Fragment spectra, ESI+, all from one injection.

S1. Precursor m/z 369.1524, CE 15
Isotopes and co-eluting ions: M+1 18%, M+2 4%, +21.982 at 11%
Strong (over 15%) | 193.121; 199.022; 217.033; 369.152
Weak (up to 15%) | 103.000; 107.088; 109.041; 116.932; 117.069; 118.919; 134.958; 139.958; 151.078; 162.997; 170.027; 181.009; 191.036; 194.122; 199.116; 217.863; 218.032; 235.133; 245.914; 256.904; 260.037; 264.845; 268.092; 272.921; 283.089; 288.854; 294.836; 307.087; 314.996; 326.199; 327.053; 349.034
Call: Ion formula probably C16H26NaO8+. Estimated probability 0.83. tR 4.9 min.
Peak assignments: 369.152 C16H26NaO8+ precursor; 235.133 C14H19O3+; 193.121 C10H18NaO2+; 103.000 CH4NaO4+

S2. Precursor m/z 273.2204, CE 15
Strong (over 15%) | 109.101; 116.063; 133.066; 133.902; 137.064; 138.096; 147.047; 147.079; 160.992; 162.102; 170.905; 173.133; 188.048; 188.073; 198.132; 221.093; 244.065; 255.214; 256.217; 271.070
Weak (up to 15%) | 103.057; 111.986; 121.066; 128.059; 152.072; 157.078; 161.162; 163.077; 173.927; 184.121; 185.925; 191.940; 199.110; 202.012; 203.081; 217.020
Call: Ion formula probably C19H29O+. Much of the strong signal is not assigned to this ion. The spectrum may be mixed. tR 6.1 min.

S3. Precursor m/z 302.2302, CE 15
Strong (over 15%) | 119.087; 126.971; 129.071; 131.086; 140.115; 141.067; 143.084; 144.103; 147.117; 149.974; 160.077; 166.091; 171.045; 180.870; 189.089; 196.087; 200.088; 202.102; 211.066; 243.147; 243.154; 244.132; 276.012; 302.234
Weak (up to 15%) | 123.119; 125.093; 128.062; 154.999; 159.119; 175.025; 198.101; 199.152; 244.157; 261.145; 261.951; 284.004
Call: Ion formula probably C16H32NO4+. This scan alone may not settle the call. Much of the strong signal is not assigned to this ion. The spectrum may be mixed. tR 6.5 min.

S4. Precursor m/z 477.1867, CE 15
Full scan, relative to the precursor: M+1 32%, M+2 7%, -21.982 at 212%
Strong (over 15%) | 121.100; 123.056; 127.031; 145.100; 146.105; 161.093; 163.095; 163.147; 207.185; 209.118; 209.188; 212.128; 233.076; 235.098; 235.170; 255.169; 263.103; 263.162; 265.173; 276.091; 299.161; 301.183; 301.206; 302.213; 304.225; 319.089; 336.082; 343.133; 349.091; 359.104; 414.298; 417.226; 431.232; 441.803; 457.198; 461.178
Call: Formula: undetermined. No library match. tR 7.0 min.

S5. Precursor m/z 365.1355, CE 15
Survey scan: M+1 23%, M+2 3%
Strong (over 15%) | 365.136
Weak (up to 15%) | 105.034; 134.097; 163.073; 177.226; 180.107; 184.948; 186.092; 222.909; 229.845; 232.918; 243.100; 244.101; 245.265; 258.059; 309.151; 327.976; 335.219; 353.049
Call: Tentatively Di(propylene glycol) dibenzoate, CC(COCC(C)OC(=O)c1ccccc1)OC(=O)c1ccccc1 (C20H22O5, [M+Na]+). tR 8.5 min.

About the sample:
Mass spectrometer: Waters SYNAPT G2-S
